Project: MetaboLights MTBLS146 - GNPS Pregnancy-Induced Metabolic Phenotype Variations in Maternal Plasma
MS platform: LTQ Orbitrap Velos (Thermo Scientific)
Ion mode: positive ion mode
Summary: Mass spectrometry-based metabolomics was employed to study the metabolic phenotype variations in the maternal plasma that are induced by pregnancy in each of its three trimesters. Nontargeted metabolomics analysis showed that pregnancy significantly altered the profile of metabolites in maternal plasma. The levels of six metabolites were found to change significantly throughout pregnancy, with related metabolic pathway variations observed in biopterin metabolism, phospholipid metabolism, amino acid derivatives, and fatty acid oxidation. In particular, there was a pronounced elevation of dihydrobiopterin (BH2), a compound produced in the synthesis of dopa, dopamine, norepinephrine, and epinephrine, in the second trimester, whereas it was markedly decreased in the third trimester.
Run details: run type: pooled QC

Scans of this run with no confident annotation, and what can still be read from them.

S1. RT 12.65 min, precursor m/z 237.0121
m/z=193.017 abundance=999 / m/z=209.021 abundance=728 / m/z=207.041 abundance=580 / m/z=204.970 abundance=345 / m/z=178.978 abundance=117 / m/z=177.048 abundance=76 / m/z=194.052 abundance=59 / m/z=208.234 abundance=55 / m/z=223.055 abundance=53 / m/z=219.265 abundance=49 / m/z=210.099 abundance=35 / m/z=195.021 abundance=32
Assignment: Likely inorganic or metal-containing ion. A better scan would help confirm this. Estimated probability 0.78.

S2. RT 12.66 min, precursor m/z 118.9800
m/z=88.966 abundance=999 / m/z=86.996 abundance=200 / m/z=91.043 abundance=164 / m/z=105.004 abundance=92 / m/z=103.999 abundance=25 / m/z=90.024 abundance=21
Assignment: Likely inorganic or metal-containing ion. A better scan would help confirm this. Estimated probability 0.78.

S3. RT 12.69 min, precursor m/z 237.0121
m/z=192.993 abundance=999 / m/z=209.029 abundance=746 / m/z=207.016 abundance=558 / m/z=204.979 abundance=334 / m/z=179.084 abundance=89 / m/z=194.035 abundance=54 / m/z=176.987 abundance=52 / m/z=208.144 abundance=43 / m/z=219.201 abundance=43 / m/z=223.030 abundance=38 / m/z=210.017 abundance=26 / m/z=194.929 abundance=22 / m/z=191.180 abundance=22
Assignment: Likely inorganic or metal-containing ion. A better scan would help confirm this. Estimated probability 0.72.

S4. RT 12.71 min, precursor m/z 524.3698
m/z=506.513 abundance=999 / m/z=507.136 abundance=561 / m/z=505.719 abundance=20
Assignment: Tentative composition C26H55NO7P+. A better scan would help confirm this. Much of the strong signal is not assigned to this ion.

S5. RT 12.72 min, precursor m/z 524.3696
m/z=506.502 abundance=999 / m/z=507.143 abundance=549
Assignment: Tentative composition C26H55NO7P+. A better scan would help confirm this. Much of the strong signal is not assigned to this ion.

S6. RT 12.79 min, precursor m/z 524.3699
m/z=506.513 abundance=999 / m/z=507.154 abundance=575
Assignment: Tentative composition C26H55NO7P+. A better scan would help confirm this. Much of the strong signal is not assigned to this ion.

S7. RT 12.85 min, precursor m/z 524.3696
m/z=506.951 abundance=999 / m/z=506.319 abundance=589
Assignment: Tentative composition C26H55NO7P+. A better scan would help confirm this. Much of the strong signal is not assigned to this ion.

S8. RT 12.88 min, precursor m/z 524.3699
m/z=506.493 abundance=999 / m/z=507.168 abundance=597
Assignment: Tentative composition C26H55NO7P+. A better scan would help confirm this. Much of the strong signal is not assigned to this ion.

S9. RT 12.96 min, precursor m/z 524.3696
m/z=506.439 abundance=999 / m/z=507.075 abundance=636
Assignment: Tentative composition C26H55NO7P+. A better scan would help confirm this. Much of the strong signal is not assigned to this ion.

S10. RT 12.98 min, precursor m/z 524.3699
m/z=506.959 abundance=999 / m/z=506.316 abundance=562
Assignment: Tentative composition C26H55NO7P+. A better scan would help confirm this. Much of the strong signal is not assigned to this ion.

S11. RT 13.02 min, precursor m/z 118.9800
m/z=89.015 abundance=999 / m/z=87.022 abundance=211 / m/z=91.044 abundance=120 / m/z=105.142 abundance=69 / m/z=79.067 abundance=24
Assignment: Likely inorganic or metal-containing ion. A better scan would help confirm this. Estimated probability 0.78.

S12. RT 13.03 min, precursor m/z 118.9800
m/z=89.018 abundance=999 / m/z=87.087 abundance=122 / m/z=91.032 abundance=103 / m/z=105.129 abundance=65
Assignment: Likely inorganic or metal-containing ion. A better scan would help confirm this. Estimated probability 0.78.

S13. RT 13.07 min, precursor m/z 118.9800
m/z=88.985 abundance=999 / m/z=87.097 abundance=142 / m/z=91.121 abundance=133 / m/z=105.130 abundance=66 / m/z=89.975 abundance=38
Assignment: Likely inorganic or metal-containing ion. A better scan would help confirm this. Estimated probability 0.78.

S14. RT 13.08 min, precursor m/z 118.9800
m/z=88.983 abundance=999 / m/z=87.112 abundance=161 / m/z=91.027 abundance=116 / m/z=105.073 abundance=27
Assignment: Likely inorganic or metal-containing ion. A better scan would help confirm this. Estimated probability 0.78.

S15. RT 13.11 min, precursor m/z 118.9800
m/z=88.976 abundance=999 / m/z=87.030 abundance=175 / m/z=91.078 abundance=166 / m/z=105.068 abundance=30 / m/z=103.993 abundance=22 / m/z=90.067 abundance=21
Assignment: Likely inorganic or metal-containing ion. A better scan would help confirm this. Estimated probability 0.78.
